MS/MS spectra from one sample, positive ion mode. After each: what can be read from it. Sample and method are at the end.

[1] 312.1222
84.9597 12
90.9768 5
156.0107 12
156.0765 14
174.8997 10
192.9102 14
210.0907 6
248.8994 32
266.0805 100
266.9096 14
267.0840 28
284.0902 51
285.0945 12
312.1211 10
Tentative composition C16H19NNaO4+. This ion alone may not settle the call. Retention time: 4.2 min.
Assigned peaks: 312.1211 C16H19NNaO4+ (precursor) | 284.0902 C14H15NNaO4+ (C2H4 lost) | 266.0805 C14H13NNaO3+ (C2H6O lost) | 210.0907 C14H12NO+ (C2H7NaO3 lost)

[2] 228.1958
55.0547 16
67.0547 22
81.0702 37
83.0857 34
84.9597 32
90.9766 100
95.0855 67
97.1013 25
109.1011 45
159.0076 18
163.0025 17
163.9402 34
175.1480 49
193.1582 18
Tentative composition C13H26NO2+. Retention time: 4.0 min.
Assigned peaks: 193.1582 C13H21O+ (H2O + NH3 lost) | 175.1480 C13H19+ (2 H2O + NH3 lost) | 109.1011 C8H13+ (C5H13NO2 lost) | 97.1013 C7H13+ (C6H13NO2 lost) | 95.0855 C7H11+ (C6H15NO2 lost) | 83.0857 C6H11+ (C7H15NO2 lost) | 81.0702 C6H9+ (C7H17NO2 lost) | 67.0547 C5H7+ (C8H19NO2 lost) | 55.0547 C4H7+ (C9H19NO2 lost)

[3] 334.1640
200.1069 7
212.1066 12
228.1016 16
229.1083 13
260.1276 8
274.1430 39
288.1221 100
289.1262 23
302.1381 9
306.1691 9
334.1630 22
Likely formula C18H23NO5 ([M+H]+, ion C18H24NO5+). Retention time: 4.2 min.
Assigned peaks: 334.1630 C18H24NO5+ (precursor) | 306.1691 C17H24NO4+ (CO lost) | 302.1381 C17H20NO4+ (CH4O lost) | 288.1221 C16H18NO4+ (C2H6O lost) | 274.1430 C16H20NO3+ (C2H4O2 lost) | 260.1276 C15H18NO3+ (C3H6O2 lost) | 229.1083 C11H17O5+ (C7H7N lost) | 228.1016 C14H14NO2+ (C4H10O3 lost) | 212.1066 C14H14NO+ (C4H10O4 lost) | 200.1069 C13H14NO+ (C5H10O4 lost)

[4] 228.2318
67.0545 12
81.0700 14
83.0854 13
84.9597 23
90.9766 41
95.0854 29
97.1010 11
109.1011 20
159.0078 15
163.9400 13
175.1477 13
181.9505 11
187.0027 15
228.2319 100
Tentative composition C14H30NO+. This spectrum alone may not be enough to confirm it. Retention time: 4.2 min.

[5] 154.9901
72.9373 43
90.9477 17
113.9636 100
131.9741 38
Likely inorganic or metal-containing ion. Retention time: 4.1 min.

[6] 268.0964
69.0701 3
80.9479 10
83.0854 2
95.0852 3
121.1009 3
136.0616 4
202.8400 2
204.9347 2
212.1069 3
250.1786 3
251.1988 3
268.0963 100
Tentative composition C16H14NO3+. A better scan would help confirm this. Retention time: 4.2 min.

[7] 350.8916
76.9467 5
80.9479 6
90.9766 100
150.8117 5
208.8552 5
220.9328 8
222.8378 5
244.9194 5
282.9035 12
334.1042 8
Likely inorganic or metal-containing ion. Retention time: 4.2 min.

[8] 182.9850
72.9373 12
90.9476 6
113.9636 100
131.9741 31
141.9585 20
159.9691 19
Likely inorganic or metal-containing ion. Retention time: 4.3 min.

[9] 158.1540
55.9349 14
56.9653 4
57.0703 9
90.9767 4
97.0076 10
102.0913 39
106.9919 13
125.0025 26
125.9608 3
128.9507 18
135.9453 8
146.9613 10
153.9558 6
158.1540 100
Likely formula C9H19NO ([M+H]+, ion C9H20NO+). Retention time: 4.0 min.

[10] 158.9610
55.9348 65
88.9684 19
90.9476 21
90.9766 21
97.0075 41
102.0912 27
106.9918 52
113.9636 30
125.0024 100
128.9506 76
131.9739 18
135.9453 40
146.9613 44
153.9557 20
Likely inorganic or metal-containing ion. Retention time: 4.2 min.

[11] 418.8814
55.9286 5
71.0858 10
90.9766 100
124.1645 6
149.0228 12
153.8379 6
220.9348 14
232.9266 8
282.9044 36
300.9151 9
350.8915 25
Likely inorganic or metal-containing ion. Retention time: 4.4 min.

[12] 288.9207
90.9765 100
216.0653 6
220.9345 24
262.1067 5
Likely inorganic or metal-containing ion. Retention time: 4.2 min.

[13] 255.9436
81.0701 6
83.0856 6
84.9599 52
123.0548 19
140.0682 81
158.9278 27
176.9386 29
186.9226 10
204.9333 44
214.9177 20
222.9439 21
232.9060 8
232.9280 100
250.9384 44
Likely inorganic or metal-containing ion. Retention time: 3.9 min.

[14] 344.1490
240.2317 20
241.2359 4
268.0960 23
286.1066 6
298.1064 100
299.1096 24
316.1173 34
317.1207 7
Likely formula C19H21NO5 ([M+H]+, ion C19H22NO5+). Retention time: 4.2 min.
Assigned peaks: 316.1173 C17H18NO5+ (C2H4 lost) | 298.1064 C17H16NO4+ (C2H6O lost) | 286.1066 C16H16NO4+ (C3H6O lost) | 268.0960 C16H14NO3+ (C3H8O2 lost)

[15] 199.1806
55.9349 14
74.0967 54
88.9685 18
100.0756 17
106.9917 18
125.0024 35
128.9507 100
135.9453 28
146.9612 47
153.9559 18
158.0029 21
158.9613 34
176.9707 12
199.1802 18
Tentative composition C11H23N2O+. This ion alone may not settle the call. Some main peaks are unassigned, so the spectrum may be mixed. Retention time: 3.9 min.

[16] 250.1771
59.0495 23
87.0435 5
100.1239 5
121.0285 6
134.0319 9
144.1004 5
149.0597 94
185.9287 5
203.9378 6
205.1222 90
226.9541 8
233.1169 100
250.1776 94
Composition C13H25NNaO2+; not identified further. This ion alone may not settle the call. Some main peaks are unassigned, so the spectrum may be mixed. Retention time: 4.0 min.

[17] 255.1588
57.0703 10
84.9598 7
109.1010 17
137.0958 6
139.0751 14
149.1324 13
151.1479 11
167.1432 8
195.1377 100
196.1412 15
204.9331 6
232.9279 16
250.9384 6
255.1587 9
Likely formula C14H22O4 ([M+H]+, ion C14H23O4+). Retention time: 4.1 min.
Assigned peaks: 255.1587 C14H23O4+ (precursor) | 195.1377 C12H19O2+ (C2H4O2 lost) | 167.1432 C11H19O+ (C3H4O3 lost) | 151.1479 C11H19+ (C3H4O4 lost) | 149.1324 C11H17+ (C3H6O4 lost) | 139.0751 C8H11O2+ (C6H12O2 lost) | 137.0958 C9H13O+ (C5H10O3 lost) | 109.1010 C8H13+ (C6H10O4 lost) | 57.0703 C4H9+ (C10H14O4 lost)

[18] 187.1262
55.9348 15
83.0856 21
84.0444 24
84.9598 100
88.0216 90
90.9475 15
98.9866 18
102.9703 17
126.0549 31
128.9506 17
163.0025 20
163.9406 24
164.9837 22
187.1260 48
Tentative composition C9H19N2S+. This spectrum alone may not be enough to confirm it. Some main peaks are unassigned, so the spectrum may be mixed. Retention time: 3.9 min.

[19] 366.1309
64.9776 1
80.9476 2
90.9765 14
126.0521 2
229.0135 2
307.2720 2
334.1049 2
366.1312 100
Composition C19H21NNaO5+; not identified further. This ion alone may not settle the call. Retention time: 4.2 min.

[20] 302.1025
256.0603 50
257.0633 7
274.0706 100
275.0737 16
Tentative composition C16H16NO5+. Retention time: 4.0 min.
Chance of each structure for C16H15NO5 [M+H]+: CCOC(=O)c1cn2c(cc1=O)-c1cc(O)c(O)cc1CC2 (0.07) | CCOC(=O)c1cn2c3c(cc(OC)cc3c1=O)C(=O)CC2 (0.07) | something else (0.86)
Assigned peaks: 274.0706 C14H12NO5+ (C2H4 lost) | 256.0603 C14H10NO4+ (C2H6O lost)

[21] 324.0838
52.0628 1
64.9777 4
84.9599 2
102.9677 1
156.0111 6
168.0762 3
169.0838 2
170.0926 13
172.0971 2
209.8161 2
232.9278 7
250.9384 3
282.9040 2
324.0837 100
Tentative composition C16H15NNaO5+. This ion alone may not settle the call. Retention time: 4.0 min.

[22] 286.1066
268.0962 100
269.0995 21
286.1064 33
Tentatively Coumarin 343, O=C(O)c1cc2cc3c4c(c2oc1=O)CCCN4CCC3 or a related isomer (C16H15NO4, [M+H]+). Retention time: 4.2 min.
Chance of each structure for C16H15NO4 [M+H]+: Coumarin 343, O=C(O)c1cc2cc3c4c(c2oc1=O)CCCN4CCC3 (0.49) | something else (0.51)
Assigned peaks: 286.1064 C16H16NO4+ (precursor) | 268.0962 C16H14NO3+ (H2O lost)

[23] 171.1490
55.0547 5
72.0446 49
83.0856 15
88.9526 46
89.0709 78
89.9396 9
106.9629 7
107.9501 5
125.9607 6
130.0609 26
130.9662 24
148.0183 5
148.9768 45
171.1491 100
Likely formula C9H18N2O ([M+H]+, ion C9H19N2O+). Retention time: 4.2 min.

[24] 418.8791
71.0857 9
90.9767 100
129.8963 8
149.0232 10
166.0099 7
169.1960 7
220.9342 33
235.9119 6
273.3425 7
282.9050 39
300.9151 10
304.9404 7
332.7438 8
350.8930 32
Likely inorganic or metal-containing ion. Retention time: 3.9 min.

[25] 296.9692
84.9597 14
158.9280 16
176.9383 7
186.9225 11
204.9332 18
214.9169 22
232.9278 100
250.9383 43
Likely inorganic or metal-containing ion. Retention time: 4.1 min.

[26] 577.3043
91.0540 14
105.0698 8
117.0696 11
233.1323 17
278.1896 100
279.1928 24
No confident formula. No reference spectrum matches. Retention time: 4.3 min.

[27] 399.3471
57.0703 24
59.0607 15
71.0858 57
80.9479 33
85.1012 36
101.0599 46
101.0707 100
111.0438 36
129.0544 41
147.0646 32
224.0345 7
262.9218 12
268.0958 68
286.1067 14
Likely formula C24H46O4 ([M+H]+, ion C24H47O4+). Likely class: Fatty Acyls. Retention time: 4.2 min.
Chance of each structure for C24H46O4 [M+H]+: bis(2-ethylheptyl) hexanedioate, CCCCCC(CC)COC(=O)CCCCC(=O)OCC(CC)CCCCC (in silico) (0.09) | bis(7-methyloctyl) hexanedioate, CC(C)CCCCCCOC(=O)CCCCC(=O)OCCCCCCC(C)C (0.07) | Dilauroyl peroxide, CCCCCCCCCCCC(=O)OOC(=O)CCCCCCCCCCC (0.05) | 1-O-[(3R)-3-ethylheptyl] 6-O-(3-propylhexyl) hexanedioate, CCCCC(CC)CCOC(=O)CCCCC(=O)OCCC(CCC)CCC (0.04) | something else (0.75)
Assigned peaks: 147.0646 C6H11O4+ | 129.0544 C6H9O3+ | 111.0438 C6H7O2+ | 101.0599 C5H9O2+ | 85.1012 C6H13+ | 71.0858 C5H11+ | 57.0703 C4H9+

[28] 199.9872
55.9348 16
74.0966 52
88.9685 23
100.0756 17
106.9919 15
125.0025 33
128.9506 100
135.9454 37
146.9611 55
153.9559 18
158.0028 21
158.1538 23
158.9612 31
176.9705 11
Likely inorganic or metal-containing ion. Retention time: 4.0 min.

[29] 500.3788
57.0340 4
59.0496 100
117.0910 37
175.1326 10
Likely PPG (8), CC(O)COC(C)COC(C)COC(C)COC(C)COC(C)COC(C)COC(C)CO (C24H50O9, [M+NH4]+). Retention time: 4.0 min.
Chance of each structure for C24H50O9 [M+NH4]+: PPG (8), CC(O)COC(C)COC(C)COC(C)COC(C)COC(C)COC(C)COC(C)CO (0.71) | CC(O)COC(C)COC(C)COC(C)COCC(C)OCC(C)OCC(C)OCC(C)O (0.06) | something else (0.23)
Assigned peaks: 175.1326 C9H19O3+ | 117.0910 C6H13O2+ | 59.0496 C3H7O+ | 57.0340 C3H5O+

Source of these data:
Source: Mus musculus
Mass spectrometer: Q Exactive
Study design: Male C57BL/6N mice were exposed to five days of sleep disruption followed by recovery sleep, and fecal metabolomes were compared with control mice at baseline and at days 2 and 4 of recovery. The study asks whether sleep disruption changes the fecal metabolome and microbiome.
Preparation in this study: Fecal extracts; Kinetex C18 UHPLC, 9 min gradient water/acetonitrile with 0.1% formic acid; Q Exactive positive mode data-dependent MS/MS, MS1 150-1500 m/z.
Strain: C57BL/6N
Method: C18 UHPLC, Q Exactive, positive mode
Material: feces
Run type: standard
Title: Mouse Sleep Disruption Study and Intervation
Keywords: Sleep Disruption
